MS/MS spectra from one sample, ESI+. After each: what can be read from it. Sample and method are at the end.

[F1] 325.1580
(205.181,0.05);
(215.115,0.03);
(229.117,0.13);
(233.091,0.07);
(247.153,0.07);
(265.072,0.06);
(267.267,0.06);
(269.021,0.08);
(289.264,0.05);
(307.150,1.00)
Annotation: Tentative composition C24H21O+. A better scan would help confirm this. tR 895 s.

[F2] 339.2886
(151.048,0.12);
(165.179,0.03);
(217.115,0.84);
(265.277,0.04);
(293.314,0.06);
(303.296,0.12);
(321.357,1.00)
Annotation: Ion formula C21H39O3+; adduct and structure open. A better scan would help confirm this. Much of the strong signal is not assigned to this ion. tR 904 s.

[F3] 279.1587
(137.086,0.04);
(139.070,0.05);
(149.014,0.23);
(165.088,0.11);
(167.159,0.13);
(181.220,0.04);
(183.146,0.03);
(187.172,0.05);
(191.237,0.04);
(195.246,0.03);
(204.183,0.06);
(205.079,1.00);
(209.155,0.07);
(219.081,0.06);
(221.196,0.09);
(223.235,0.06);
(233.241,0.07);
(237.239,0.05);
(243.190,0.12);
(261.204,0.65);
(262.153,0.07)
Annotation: Ion formula C16H23O4+; adduct and structure open. A better scan would help confirm this. Much of the strong signal is not assigned to this ion. tR 893 s.

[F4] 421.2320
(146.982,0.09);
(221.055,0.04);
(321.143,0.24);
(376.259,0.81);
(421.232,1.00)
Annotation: Tentative composition C18H39NaO7P+. A better scan would help confirm this. tR 873 s.

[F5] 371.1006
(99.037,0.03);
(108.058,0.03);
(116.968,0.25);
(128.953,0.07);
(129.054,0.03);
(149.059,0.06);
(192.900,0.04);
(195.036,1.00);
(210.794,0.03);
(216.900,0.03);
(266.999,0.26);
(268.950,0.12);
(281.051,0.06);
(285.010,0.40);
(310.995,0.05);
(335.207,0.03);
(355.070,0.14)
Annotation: Likely siloxane background ion. Confidence 0.95. tR 909 s.

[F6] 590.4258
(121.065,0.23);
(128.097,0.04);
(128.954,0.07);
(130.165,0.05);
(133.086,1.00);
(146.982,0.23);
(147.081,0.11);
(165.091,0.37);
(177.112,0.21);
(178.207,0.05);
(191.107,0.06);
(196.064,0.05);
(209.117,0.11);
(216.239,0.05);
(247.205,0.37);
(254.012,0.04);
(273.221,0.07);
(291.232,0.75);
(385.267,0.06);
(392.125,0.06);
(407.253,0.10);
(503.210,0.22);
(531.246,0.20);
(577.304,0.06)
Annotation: [M+NH4]+ of C31H56O9; a weak lead is CCCCCCCCCc1ccc(OCCOCCOCCOCCOCCOCCOCCOCCO)cc1 or something close to it. Confidence 0.52. tR 912 s.
Fragment ions: 121.065 = C8H9O+; 147.081 = C10H11O+; 165.091 = C10H13O2+; 191.107 = C12H15O2+; 209.117 = C12H17O3+; 247.205 = C17H27O+; 273.221 = C19H29O+; 291.232 = C19H31O2+
Ranked candidates for C31H56O9 [M+NH4]+: CCCCCCCCCc1ccc(OCCOCCOCCOCCOCCOCCOCCOCCO)cc1 (40%); CCCCCCC(C)(C)c1ccc(OCCOCCOCCOCCOCCOCCOCCOCCO)cc1 (8%); CCCCC(CCCC)c1ccc(OCCOCCOCCOCCOCCOCCOCCOCCO)cc1 (4%); CCC(C)CCC(CC)c1ccc(OCCOCCOCCOCCOCCOCCOCCOCCO)cc1 (4%); something else (44%)

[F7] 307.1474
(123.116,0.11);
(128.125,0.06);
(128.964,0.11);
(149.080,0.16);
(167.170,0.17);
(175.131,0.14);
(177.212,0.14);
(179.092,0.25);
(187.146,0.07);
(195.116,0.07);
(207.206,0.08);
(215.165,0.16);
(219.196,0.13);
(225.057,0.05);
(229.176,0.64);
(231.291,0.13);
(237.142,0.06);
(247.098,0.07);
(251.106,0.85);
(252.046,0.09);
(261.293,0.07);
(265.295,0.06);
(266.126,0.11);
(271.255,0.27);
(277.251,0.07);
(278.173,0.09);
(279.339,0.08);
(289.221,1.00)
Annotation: Tentative composition C24H19+. A better scan would help confirm this. tR 912 s.

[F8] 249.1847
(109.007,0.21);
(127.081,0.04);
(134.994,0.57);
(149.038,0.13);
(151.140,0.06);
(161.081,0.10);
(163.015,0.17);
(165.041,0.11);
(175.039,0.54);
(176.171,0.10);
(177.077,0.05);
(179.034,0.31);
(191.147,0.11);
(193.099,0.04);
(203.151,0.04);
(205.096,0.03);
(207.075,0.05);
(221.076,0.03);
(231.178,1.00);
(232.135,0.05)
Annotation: Tentative composition C16H25O2+. A better scan would help confirm this. Much of the strong signal is not assigned to this ion. tR 892 s.

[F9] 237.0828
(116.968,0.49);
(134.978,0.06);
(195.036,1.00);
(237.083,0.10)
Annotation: Reads as calcium adduct ion (CaC8H21O3S+). Confidence 0.93. tR 861 s.

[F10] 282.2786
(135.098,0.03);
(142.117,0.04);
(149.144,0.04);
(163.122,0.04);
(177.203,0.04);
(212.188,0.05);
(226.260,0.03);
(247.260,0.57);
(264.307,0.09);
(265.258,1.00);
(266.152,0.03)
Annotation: Tentative composition C18H36NO+. Much of the strong signal is not assigned to this ion. tR 917 s.

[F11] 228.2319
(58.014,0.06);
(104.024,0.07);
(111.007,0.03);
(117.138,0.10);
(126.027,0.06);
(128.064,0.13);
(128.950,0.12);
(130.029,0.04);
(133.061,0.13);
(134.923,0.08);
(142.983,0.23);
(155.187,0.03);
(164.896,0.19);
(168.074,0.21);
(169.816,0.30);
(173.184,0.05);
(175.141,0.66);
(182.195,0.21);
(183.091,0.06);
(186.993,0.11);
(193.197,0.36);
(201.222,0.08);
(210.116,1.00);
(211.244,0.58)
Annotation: Ion formula C14H30NO+; adduct and structure open. A better scan would help confirm this. tR 900 s.

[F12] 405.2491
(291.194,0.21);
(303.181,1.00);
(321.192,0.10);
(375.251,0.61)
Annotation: Candidate ion formulas, none certain: C21H33N4O4+, score 0.17. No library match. tR 941 s.

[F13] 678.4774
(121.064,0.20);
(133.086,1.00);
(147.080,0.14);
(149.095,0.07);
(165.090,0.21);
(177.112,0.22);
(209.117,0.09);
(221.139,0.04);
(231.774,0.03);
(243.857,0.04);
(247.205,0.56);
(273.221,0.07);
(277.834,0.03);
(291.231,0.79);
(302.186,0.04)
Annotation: [M+NH4]+ of C35H64O11; a weak lead is CCCCCCCCCc1ccc(OCCOCCOCCOCCOCCOCCOCCOCCOCCOCCO)cc1 or something close to it. Class: Phenol ethers. Confidence 0.52. tR 934 s.
Fragment ions: 121.064 = C8H9O+; 133.086 = C6H13O3+; 147.080 = C10H11O+; 149.095 = C10H13O+; 165.090 = C10H13O2+; 177.112 = C8H17O4+; 209.117 = C12H17O3+; 247.205 = C17H27O+; 273.221 = C19H29O+; 291.231 = C19H31O2+
Ranked candidates for C35H64O11 [M+NH4]+: CCCCCCCCCc1ccc(OCCOCCOCCOCCOCCOCCOCCOCCOCCOCCO)cc1 (34%); CC(C)CC(C)CC(C)c1ccc(OCCOCCOCCOCCOCCOCCOCCOCCOCCOCCO)cc1 (6%); CCC(C)CCC(CC)c1ccc(OCCOCCOCCOCCOCCOCCOCCOCCOCCOCCO)cc1 (6%); CCCCCCC(C)(C)c1ccc(OCCOCCOCCOCCOCCOCCOCCOCCOCCOCCO)cc1 (4%); CC(C)CCCCCCc1ccc(OCCOCCOCCOCCOCCOCCOCCOCCOCCOCCO)cc1 (3%); something else (47%)

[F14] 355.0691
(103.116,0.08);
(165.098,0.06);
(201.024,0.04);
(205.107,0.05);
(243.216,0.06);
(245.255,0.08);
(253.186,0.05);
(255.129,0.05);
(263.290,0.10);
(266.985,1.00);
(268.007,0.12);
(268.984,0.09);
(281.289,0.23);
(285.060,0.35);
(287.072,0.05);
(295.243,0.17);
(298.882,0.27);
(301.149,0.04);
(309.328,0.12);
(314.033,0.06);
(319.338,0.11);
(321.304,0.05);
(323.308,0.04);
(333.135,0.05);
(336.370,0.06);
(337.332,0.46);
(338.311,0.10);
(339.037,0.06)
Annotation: Likely siloxane background ion. A better scan would help confirm this. Confidence 0.93. tR 927 s.

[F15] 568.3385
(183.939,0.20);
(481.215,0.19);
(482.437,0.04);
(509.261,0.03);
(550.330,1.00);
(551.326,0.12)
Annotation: Probably LPC 22:6, C30H50NO7P, as [M+H]+. A better scan would help confirm this. Confidence 0.79. tR 947 s.
Fragment ions: 550.330 = C30H49NO6P+ (H2O lost)

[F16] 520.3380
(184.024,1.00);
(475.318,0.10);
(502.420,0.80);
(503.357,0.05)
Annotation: Tentative composition C26H51NO7P+. tR 948 s.

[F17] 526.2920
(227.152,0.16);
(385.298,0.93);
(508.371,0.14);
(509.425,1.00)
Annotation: Tentative composition C27H45NO7P+. A better scan would help confirm this. Much of the strong signal is not assigned to this ion. tR 926 s.

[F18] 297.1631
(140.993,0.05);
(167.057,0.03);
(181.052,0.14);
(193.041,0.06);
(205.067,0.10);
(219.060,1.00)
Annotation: Ion formula C23H21+; adduct and structure open. A better scan would help confirm this. Much of the strong signal is not assigned to this ion. tR 880 s.

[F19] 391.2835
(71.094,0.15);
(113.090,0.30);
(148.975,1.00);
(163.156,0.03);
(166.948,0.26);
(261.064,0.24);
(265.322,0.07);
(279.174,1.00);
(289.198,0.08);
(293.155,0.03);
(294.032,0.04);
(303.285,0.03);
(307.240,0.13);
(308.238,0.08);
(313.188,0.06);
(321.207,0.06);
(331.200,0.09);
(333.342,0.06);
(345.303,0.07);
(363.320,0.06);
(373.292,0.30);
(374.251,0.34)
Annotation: Tentative composition C24H39O4+. A better scan would help confirm this. Much of the strong signal is not assigned to this ion. tR 944 s.

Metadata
Organism: Homo sapiens
Mass spectrometer: LTQ Orbitrap Velos
This injection: material: Calu-3 2B4 cells; method: lipidomics, positive mode; time: 0 hours; treatment: MERS-CoV delta35 mutant infection
Title: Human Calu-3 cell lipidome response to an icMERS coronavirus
